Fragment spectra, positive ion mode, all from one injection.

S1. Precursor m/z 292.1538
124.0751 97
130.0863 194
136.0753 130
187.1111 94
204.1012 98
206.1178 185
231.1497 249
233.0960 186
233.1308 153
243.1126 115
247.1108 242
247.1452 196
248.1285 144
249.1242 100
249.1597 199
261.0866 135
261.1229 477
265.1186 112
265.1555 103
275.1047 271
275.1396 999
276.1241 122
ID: Probably not a sample metabolite as such: calcium adduct ion, CaC11H25N4ONa+. (p = 0.68). tR 3.2 min.

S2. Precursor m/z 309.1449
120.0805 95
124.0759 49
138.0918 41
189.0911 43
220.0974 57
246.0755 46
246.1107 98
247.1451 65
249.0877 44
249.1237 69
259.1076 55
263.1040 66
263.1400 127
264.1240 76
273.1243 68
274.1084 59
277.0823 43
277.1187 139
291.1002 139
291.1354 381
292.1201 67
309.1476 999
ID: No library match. No formula scored well. Losses from the precursor: H2O to 291.1354, CH4O to 277.1187, CH3NO to 264.1240, CH2O2 to 263.1400. Small ions: 138.0918 C8H12NO+, 124.0759 C7H10NO+, 120.0805 C8H10N+. tR 2.8 min.

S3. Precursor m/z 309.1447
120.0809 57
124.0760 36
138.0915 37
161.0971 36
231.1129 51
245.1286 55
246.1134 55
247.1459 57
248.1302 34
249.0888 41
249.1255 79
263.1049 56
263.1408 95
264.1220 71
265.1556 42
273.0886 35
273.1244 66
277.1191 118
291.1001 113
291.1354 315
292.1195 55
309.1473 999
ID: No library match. No formula scored well. Losses from the precursor: CH4O to 277.1191, 2 H2O to 273.1244, CO2 to 265.1556, CH2O2 + H2O to 245.1286. Small ions: 138.0915 C8H12NO+, 124.0760 C7H10NO+, 120.0809 C8H10N+. tR 3.2 min.

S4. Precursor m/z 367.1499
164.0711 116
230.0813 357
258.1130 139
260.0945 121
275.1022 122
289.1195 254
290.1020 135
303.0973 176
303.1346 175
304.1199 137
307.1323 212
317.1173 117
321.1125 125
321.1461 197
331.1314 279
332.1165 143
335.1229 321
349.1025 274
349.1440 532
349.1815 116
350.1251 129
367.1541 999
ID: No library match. No formula scored well. Losses from the precursor: CH4O to 335.1229, CH2O2 + H2O to 303.1346, C8H13NO5 to 164.0711. tR 3.0 min.

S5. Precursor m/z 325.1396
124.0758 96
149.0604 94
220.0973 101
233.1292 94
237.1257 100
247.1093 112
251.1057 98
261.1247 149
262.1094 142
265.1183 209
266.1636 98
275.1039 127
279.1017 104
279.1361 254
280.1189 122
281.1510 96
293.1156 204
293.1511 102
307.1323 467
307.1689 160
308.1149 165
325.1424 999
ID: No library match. No formula scored well. Losses from the precursor: CH3NO to 280.1189, C2H4O2 to 265.1183, CH2O2 + H2O to 261.1247. Small ions: 124.0758 C7H10NO+. tR 3.4 min.

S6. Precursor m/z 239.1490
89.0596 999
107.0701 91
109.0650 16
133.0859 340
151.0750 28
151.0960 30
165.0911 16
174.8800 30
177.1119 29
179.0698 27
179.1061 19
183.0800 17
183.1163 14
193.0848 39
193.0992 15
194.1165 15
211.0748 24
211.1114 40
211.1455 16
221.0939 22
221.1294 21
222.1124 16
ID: [M+H]+ of C10H22O6, probably pentaethylene glycol, OCCOCCOCCOCCOCCO. Class: Organooxygen compounds. (p = 0.87). tR 2.8 min.
Fragment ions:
- 89.0596: C4H9O2+ (*CCOCCO)
- 107.0701: C4H11O3+ (*OCCOCCO)
- 133.0859: C6H13O3+ (*CCOCCOCCO)
Candidates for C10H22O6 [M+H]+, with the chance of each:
- pentaethylene glycol, OCCOCCOCCOCCOCCO (87%)
- something else (13%)

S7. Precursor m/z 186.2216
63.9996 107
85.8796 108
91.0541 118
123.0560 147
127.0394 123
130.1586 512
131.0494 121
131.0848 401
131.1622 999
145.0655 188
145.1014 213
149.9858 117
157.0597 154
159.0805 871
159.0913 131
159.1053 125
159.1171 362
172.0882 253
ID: Composition C12H28N+; not identified further. Much of the strong signal is not assigned to this ion. tR 3.4 min.

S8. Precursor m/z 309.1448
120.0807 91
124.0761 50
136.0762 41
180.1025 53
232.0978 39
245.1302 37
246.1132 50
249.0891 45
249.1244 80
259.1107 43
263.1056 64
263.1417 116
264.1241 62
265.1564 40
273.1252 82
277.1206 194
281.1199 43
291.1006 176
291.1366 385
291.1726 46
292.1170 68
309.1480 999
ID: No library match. No formula scored well. Losses from the precursor: CH3NO to 264.1241, C2H4O2 to 249.1244, C5H7NO3 to 180.1025. Small ions: 136.0762 C8H10NO+, 124.0761 C7H10NO+, 120.0807 C8H10N+. tR 3.3 min.

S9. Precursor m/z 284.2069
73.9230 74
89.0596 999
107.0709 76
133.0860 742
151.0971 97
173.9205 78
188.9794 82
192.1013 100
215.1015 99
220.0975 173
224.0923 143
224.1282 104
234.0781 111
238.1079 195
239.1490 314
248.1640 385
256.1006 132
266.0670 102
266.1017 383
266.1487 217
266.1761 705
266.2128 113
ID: Composition C12H30NO6+; not identified further. A better scan would help confirm this. tR 2.8 min.

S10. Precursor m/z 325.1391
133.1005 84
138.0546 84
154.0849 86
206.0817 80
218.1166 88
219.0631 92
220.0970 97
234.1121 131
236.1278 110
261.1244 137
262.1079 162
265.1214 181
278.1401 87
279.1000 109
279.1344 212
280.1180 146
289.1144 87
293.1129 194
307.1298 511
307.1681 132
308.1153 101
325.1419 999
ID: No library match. Candidate ion formulas, none certain: C15H21N2O6+ (51% of fragment height). The first would be C15H20N2O6 as [M+H]+. Assuming C15H21N2O6+: assigned ions: 307.1298 C15H19N2O5+, 293.1129 C14H17N2O5+, 280.1180 C14H18NO5+, 279.1344 C14H19N2O4+, 262.1079 C14H16NO4+, 236.1278 C13H18NO3+, 234.1121 C13H16NO3+, 220.0970 C12H14NO3+, 218.1166 C13H16NO2+, 206.0817 C11H12NO3+, 138.0546 C7H8NO2+, 133.1005 C10H13+. Losses from the precursor: CH4O to 293.1129, CH3NO to 280.1180, CH2O2 to 279.1344. tR 2.9 min.

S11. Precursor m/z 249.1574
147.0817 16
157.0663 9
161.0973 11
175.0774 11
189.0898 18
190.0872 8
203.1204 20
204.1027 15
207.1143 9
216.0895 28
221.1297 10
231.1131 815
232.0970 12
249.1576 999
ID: Composition C12H22N2NaO2+; not identified further. This ion alone may not settle the call. tR 2.9 min.

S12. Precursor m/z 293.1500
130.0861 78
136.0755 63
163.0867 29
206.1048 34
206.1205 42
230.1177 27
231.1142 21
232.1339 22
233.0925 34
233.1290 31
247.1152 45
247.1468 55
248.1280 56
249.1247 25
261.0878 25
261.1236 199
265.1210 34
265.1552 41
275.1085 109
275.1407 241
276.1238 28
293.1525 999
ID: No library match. No formula scored well. Losses from the precursor: CO to 265.1552, CH4O to 261.1236, CH3NO to 248.1280, C2H4O2 to 233.1290. Small ions: 136.0755 C8H10NO+, 130.0861 C6H12NO2+. tR 3.5 min.

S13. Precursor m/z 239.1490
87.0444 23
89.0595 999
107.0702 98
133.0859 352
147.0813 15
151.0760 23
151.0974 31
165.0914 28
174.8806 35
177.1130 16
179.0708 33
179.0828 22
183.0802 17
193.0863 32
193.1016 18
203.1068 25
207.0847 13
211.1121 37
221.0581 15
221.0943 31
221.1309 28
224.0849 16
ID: [M+H]+ of C10H22O6, probably pentaethylene glycol, OCCOCCOCCOCCOCCO. Class: Organooxygen compounds. (p = 0.87). tR 2.8 min.
Fragment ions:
- 89.0595: C4H9O2+ (*CCOCCO)
- 107.0702: C4H11O3+ (*OCCOCCO)
- 133.0859: C6H13O3+ (*CCOCCOCCO)
Candidates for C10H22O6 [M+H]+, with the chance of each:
- pentaethylene glycol, OCCOCCOCCOCCOCCO (87%)
- something else (13%)

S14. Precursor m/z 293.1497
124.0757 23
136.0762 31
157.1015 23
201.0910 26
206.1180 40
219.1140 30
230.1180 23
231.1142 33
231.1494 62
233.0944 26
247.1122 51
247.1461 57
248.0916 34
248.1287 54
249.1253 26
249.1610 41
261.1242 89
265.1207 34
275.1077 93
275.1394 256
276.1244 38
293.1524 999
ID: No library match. No formula scored well. Losses from the precursor: H2O to 275.1394, CH4O to 261.1242, CO2 to 249.1610, CH3NO to 248.1287. Small ions: 157.1015 C12H13+, 136.0762 C8H10NO+, 124.0757 C7H10NO+. tR 3.0 min.

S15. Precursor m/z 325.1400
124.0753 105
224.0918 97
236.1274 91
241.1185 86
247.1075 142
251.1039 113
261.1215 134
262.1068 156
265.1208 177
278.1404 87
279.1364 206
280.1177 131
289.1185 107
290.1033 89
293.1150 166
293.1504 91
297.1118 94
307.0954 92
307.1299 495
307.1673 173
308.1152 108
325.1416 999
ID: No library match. No formula scored well. Losses from the precursor: H2O to 307.1299, H2O + NH3 to 290.1033, 2 H2O to 289.1185, CH3NO to 280.1177. Small ions: 124.0753 C7H10NO+. tR 3.1 min.

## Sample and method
Source given for the study: environmental samples
Acquired on: Q Exactive
Study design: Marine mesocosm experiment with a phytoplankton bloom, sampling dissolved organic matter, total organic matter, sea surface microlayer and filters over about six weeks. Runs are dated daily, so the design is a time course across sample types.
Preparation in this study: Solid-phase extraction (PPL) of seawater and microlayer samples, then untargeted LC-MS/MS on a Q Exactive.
Material: total organic matter
Setting: seaspray mesocosm
Extract: solid-phase extraction (PPL)
Project: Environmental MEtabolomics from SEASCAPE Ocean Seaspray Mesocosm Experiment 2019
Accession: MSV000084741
